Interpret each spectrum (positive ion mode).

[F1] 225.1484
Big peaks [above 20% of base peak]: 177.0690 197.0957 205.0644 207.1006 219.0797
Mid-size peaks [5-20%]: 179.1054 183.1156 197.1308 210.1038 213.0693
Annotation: Ion formula C13H21O3+; adduct and structure open. This scan alone may not settle the call. Observed at 279 s.

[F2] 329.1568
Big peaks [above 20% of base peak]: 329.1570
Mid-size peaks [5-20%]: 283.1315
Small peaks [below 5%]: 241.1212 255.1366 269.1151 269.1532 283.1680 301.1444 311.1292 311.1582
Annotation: Tentative composition C14H26NaO7+. This scan alone may not settle the call. Observed at 279 s.

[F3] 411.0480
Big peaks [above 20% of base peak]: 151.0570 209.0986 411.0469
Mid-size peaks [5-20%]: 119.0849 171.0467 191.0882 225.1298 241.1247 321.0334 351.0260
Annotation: Mass differences fit C2H4O2 to 351.0260. By mass alone: 119.0849 C9H11+. Ranked ion formulas (unconfirmed): C16H20BrN4O2S+ (85% of fragment height). Observed at 280 s.

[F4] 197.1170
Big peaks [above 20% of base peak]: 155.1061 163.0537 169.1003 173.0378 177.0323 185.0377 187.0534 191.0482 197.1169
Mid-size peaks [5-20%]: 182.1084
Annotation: Ion formula C11H17O3+; adduct and structure open. This scan alone may not settle the call. Observed at 281 s.

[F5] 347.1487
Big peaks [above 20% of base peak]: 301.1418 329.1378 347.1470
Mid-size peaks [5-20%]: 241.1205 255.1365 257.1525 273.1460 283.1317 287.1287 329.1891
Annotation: Ion C19H23O6+, likely [M+H]+ of C19H22O6; structure open. Confidence 0.83. Observed at 284 s.
Peak assignments: 241.1205 C16H17O2+; 255.1365 C17H19O2+ loss of C2H4O4; 257.1525 C17H21O2+ loss of C2H2O4; 283.1317 C18H19O3+ loss of CH2O2 + H2O; 301.1418 C18H21O4+ loss of CH2O2; 329.1378 C19H21O5+ loss of H2O; 347.1470 precursor

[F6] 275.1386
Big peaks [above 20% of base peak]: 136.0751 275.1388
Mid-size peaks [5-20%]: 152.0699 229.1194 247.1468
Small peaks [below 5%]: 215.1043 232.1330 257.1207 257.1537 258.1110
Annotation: Tentative composition C15H19N2O3+. Confidence 0.63. Observed at 285 s.
Peak assignments: 136.0751 C8H10NO+; 152.0699 C8H10NO2+; 232.1330 C14H18NO2+ loss of HNCO; 258.1110 C15H16NO3+ loss of NH3; 275.1388 precursor

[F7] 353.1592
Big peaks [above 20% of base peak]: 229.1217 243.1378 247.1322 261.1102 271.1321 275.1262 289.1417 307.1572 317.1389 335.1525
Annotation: Mass differences fit CH2O2 + H2O to 289.1417. Observed at 286 s.

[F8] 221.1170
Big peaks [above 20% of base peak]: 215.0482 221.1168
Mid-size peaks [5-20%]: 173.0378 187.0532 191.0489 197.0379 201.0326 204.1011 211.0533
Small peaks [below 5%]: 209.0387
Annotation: Ion formula C13H17O3+; adduct and structure open. Another ion of the same compound would help confirm this. Observed at 286 s.

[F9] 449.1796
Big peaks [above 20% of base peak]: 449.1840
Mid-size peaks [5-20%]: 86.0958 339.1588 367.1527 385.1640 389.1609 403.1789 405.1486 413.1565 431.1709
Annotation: Mass differences fit 2 H2O to 413.1565. By mass alone: 86.0958 C5H12N+. Observed at 288 s.

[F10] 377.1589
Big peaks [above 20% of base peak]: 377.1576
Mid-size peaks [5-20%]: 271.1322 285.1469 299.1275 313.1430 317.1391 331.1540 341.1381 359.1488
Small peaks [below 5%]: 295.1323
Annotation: Ion C20H25O7+, likely [M+H]+ of C20H24O7; structure open. Observed at 289 s.

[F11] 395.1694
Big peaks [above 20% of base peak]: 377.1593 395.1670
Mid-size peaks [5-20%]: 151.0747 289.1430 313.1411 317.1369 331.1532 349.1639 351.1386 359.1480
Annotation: Ion C20H27O8+, likely [M+H]+ of C20H26O8; structure open. Confidence 0.91. Observed at 295 s.
Peak assignments: 151.0747 C9H11O2+; 289.1430 C17H21O4+; 313.1411 C19H21O4+ loss of CH6O4; 317.1369 C18H21O5+ loss of C2H6O3; 331.1532 C19H23O5+ loss of CH2O2 + H2O; 349.1639 C19H25O6+ loss of CH2O2; 359.1480 C20H23O6+ loss of 2 H2O; 395.1670 precursor

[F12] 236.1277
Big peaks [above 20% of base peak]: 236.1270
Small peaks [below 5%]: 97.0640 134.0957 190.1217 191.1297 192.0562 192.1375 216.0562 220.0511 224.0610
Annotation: Ion C13H18NO3+, likely [M+H]+ of C13H17NO3; structure open. Confidence 0.76. Observed at 296 s.
Peak assignments: 97.0640 C6H9O+; 134.0957 C9H12N+; 190.1217 C12H16NO+ loss of CH2O2; 191.1297 C12H17NO+•; 192.1375 C12H18NO+ loss of CO2; 236.1270 precursor

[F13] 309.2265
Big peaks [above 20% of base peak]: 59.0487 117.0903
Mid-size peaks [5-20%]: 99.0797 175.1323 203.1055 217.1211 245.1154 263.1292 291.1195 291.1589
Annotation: Ion C15H33O6+, likely [M+H]+ of C15H32O6; structure open. This scan alone may not settle the call. Confidence 0.91. Observed at 298 s.
Possible structures for C15H32O6 [M+H]+ (probability): PPG (5), CC(O)COC(C)COC(C)COC(C)COC(C)CO: 0.30; CC(O)COC(C)COCC(C)OCC(C)OCC(C)O: 0.19; CC(O)COCC(C)OC(C)COCC(C)OC(C)CO: 0.04; none of these: 0.47
Peak assignments: 59.0487 C3H7O+; 99.0797 C6H11O+; 117.0903 C6H13O2+; 175.1323 C9H19O3+

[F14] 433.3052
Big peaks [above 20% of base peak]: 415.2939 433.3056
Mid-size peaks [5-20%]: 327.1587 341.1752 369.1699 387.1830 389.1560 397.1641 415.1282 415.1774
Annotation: Tentative composition C25H41N2O4+. This scan alone may not settle the call. Observed at 299 s.

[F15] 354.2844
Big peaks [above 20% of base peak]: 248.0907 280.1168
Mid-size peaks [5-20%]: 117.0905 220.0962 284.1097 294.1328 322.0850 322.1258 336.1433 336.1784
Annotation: Ion formula C17H40NO6+; adduct and structure open. This scan alone may not settle the call. Some main peaks are unassigned, so the spectrum may be mixed. Observed at 300 s.

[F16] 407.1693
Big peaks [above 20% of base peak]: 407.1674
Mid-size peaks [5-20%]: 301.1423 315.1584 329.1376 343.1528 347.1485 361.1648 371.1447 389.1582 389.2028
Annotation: Ion C21H27O8+, likely [M+H]+ of C21H26O8; structure open. Confidence 0.79. Observed at 301 s.
Peak assignments: 301.1423 C18H21O4+; 315.1584 C19H23O4+ loss of C2H4O4; 329.1376 C19H21O5+ loss of C2H6O3; 343.1528 C20H23O5+ loss of CH2O2 + H2O; 389.1582 C21H25O7+ loss of H2O; 407.1674 precursor

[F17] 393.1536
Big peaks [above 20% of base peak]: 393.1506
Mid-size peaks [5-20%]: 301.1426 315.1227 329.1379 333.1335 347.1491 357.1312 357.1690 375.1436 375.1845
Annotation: Ion formula C20H25O8+; adduct and structure open. Observed at 302 s.

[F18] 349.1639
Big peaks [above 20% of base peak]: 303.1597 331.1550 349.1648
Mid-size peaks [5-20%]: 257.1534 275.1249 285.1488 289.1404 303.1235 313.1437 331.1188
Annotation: Ion formula C19H25O6+; adduct and structure open. Possibly formed in the source. Observed at 302 s.

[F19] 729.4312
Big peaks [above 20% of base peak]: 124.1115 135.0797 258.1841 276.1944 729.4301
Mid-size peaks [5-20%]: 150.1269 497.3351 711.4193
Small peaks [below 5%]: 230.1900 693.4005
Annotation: Mass differences fit H2O to 711.4193. Ranked ion formulas (unconfirmed): C40H61N2O10+ (82% of fragment height). Top candidate: [M+H]+ of C40H60N2O10. If C40H61N2O10+: peaks explained: 711.4193 C40H59N2O9+, 497.3351 C30H45N2O4+, 276.1944 C17H26NO2+, 258.1841 C17H24NO+, 230.1900 C16H24N+, 150.1269 C10H16N+, 135.0797 C9H11O+, 124.1115 C8H14N+. Observed at 303 s.

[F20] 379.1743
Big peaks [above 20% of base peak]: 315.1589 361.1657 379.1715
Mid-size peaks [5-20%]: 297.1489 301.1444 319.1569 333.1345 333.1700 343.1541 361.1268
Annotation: Ion C20H27O7+, likely [M+H]+ of C20H26O7; structure open. Observed at 303 s.

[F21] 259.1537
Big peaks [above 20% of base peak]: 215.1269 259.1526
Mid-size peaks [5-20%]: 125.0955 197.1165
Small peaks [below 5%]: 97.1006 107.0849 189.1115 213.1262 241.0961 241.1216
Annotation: Ion C13H23O5+, likely [M+H]+ of C13H22O5; structure open. Confidence 0.78. Observed at 304 s.
Possible structures (probability): 1,4,7-trioxacyclohexadecane-8,16-dione, O=C1CCCCCCCC(=O)OCCOCCO1 as [M+H]+: 0.54; 9-[2-(2-hydroxyethoxy)ethoxy]-9-oxononanoic acid, O=C(O)CCCCCCCC(=O)OCCOCCO as [M+H-H2O]+: 0.05; bis(2-hydroxyethyl) nonanedioate, O=C(CCCCCCCC(=O)OCCO)OCCO as [M+H-H2O]+: 0.04; none of these: 0.37
Peak assignments: 97.1006 C7H13+; 125.0955 C8H13O+; 197.1165 C11H17O3+ loss of C2H6O2; 215.1269 C11H19O4+ loss of C2H4O; 259.1526 precursor

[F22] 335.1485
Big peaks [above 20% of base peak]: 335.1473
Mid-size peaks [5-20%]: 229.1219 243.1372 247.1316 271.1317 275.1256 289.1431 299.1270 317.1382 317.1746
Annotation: Ion C18H23O6+, likely [M+H]+ of C18H22O6; structure open. Confidence 0.81. Observed at 307 s.
Peak assignments: 229.1219 C15H17O2+; 243.1372 C16H19O2+ loss of C2H4O4; 247.1316 C15H19O3+ loss of C3H4O3; 271.1317 C17H19O3+ loss of CH2O2 + H2O; 275.1256 C16H19O4+ loss of C2H4O2; 289.1431 C17H21O4+ loss of CH2O2; 299.1270 C18H19O4+ loss of 2 H2O; 335.1473 precursor

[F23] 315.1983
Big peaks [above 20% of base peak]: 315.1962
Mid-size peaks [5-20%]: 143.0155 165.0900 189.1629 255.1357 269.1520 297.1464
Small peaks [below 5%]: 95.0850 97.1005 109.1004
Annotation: By mass alone: 109.1004 C8H13+, 97.1005 C7H13+, 95.0850 C7H11+. Observed at 310 s.

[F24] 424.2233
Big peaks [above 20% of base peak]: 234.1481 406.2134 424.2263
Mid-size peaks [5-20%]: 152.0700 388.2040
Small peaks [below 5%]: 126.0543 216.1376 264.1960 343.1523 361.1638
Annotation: Ion C23H35ClNO4+, likely [M+H]+ of C23H34ClNO4; structure open. Confidence 0.89. Observed at 315 s.
Peak assignments: 152.0700 C8H10NO2+; 234.1481 C14H20NO2+; 406.2134 C23H33ClNO3+ loss of H2O; 424.2263 precursor

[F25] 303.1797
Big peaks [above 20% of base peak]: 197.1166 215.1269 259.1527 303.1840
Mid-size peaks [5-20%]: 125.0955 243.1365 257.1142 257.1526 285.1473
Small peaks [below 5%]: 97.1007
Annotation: Ion C15H27O6+, likely [M+H]+ of C15H26O6; structure open. Confidence 0.86. Observed at 317 s.
Possible structures for C15H26O6 [M+H]+ (probability): O=C1CCCCCCCC(=O)OCCOCCOCCO1 (in silico): 0.17; none of these: 0.83
Peak assignments: 97.1007 C7H13+; 125.0955 C8H13O+; 197.1166 C11H17O3+; 215.1269 C11H19O4+ loss of C4H8O2; 259.1527 C13H23O5+ loss of C2H4O

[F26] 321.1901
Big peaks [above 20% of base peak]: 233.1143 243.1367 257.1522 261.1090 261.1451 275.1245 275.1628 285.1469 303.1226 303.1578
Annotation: Tentative composition C15H29O7+. Another ion of the same compound would help confirm this. Observed at 318 s.

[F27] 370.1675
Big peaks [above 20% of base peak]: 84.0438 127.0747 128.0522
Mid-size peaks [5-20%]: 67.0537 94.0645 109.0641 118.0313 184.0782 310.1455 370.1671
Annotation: Ion C18H28NO5S+, likely [M+H]+ of C18H27NO5S; structure open. Confidence 0.84. Observed at 319 s.
Peak assignments: 67.0537 C5H7+; 84.0438 C4H6NO+; 94.0645 C6H8N+; 109.0641 C7H9O+; 118.0313 C4H8NOS+; 127.0747 C7H11O2+; 128.0522 C6H10NS+; 184.0782 C9H14NOS+; 310.1455 C16H24NO3S+ loss of C2H4O2; 370.1671 precursor

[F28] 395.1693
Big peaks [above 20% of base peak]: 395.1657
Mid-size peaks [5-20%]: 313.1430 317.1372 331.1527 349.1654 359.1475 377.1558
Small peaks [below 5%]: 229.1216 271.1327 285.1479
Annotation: Mass differences fit 2 H2O to 359.1475, CH2O2 + H2O to 331.1527. Observed at 323 s.

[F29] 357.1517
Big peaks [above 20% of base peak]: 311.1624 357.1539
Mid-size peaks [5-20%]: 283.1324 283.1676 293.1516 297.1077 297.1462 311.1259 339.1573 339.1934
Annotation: Likely calcium adduct ion: CaC15H29N2O3S+. Confidence 0.53. Observed at 324 s.

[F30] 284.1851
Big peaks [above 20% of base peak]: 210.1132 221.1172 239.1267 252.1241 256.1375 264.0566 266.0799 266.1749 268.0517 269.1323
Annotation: Ion formula C15H26NO4+; adduct and structure open. Observed at 325 s.

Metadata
Source given for the study: environmental samples
Mass spectrometer: LTQ Orbitrap Elite
Study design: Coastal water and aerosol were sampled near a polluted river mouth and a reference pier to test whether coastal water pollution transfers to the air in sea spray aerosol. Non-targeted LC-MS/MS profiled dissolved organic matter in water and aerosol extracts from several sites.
Site: Imperial Beach
Setting: surf zone
Method: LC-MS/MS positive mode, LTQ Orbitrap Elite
Extract: PPL solid-phase extraction
Latitude and longitude as deposited: 32.58 N, 117.13 W
Material: seawater or river water
Data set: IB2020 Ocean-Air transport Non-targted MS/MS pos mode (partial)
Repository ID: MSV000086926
